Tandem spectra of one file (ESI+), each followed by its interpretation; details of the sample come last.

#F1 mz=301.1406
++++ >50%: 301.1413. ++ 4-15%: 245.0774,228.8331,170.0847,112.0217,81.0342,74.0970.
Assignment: The ion is C16H22NaO4+. This ion alone may not settle the call. Eluted at 5.7 min.

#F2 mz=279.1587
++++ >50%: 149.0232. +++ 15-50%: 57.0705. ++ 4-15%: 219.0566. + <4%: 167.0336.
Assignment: Likely Dibutyl phthalate, CCCCOC(=O)c1ccccc1C(=O)OCCCC or a close isomer (C16H22O4, [M+H]+). Class: Benzene and substituted derivatives. Eluted at 5.7 min.
Candidates for C16H22O4 [M+H]+, with the chance of each: Dibutyl phthalate, CCCCOC(=O)c1ccccc1C(=O)OCCCC, p=0.82; Diisobutyl phthalate, CC(C)COC(=O)c1ccccc1C(=O)OCC(C)C, p=0.06; other, p=0.12
Peak formulas, by exact mass: 57.0705 C4H9+; 149.0232 C8H5O3+ (C8H18O lost)

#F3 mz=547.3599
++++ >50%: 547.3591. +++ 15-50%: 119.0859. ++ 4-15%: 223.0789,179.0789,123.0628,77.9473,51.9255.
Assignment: Ion formula probably C27H56KO8+. This ion alone may not settle the call. Eluted at 5.8 min.

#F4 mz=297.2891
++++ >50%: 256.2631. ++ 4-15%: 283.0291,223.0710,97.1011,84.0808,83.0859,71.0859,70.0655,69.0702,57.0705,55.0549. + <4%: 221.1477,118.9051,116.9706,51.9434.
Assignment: Ion formula probably C18H37N2O+. Eluted at 6.2 min.
Peak formulas, by exact mass: 55.0549 C4H7+; 57.0705 C4H9+; 69.0702 C5H9+; 70.0655 C4H8N+; 71.0859 C5H11+; 83.0859 C6H11+; 84.0808 C5H10N+; 97.1011 C7H13+; 256.2631 C16H34NO+ (C2H3N lost)

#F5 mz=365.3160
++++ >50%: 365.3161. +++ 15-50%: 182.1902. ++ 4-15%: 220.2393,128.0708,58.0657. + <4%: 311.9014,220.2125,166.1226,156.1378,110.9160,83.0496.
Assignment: C22H41N2O2+; most likely C22H40N2O2 as [M+H]+. No structure assigned. Eluted at 3.9 min.
Candidates for C22H40N2O2 [M+H]+, with the chance of each: CCCCCCN1C(=O)C2(CC(C)(C)NC(C)(C)C2)OC12CCCCC2, p=0.25; CC1(C)CC2(CC(C)(C)N1)OC1(CCCCCCCCCCC1)NC2=O, p=0.23; CCCCCCCCC1CC2(C1)NC(=O)C1(CC(C)(C)NC(C)(C)C1)O2, p=0.06; CC1(C)NCCC2(OC3(CCCCCCCCCCC3)NC2=O)C1(C)C, p=0.05; other, p=0.41
Peak formulas, by exact mass: 58.0657 C3H8N+; 83.0496 C5H7O+; 128.0708 C6H10NO2+; 156.1378 C9H18NO+; 166.1226 C10H16NO+ (C12H25NO lost); 182.1902 C12H24N+ (C10H17NO2 lost); 365.3161 C22H41N2O2+ precursor

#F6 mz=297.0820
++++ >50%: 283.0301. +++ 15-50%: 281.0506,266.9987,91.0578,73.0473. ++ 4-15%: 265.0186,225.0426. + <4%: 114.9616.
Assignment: Probably not a sample metabolite as such: iron adduct ion, FeC10H25O4S+. Eluted at 9.9 min.

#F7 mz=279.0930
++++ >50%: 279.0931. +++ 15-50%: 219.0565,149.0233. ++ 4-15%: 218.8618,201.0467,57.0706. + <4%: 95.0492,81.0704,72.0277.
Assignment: Ion formula probably C18H16OP+. Eluted at 5.8 min.

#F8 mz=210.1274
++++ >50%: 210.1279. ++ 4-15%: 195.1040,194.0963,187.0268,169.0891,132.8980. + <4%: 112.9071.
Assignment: Ion formula probably C15H16N+. Eluted at 5.8 min.
Peak formulas, by exact mass: 169.0891 C12H11N+•; 194.0963 C14H12N+ (CH4 lost); 195.1040 C14H13N+•; 210.1279 C15H16N+ precursor

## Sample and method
Organism or sample type: Pseudomonas donghuensis
Mass spectrometer: Q Exactive HF
Strain: SVBP6
Genotype: wild type
Project: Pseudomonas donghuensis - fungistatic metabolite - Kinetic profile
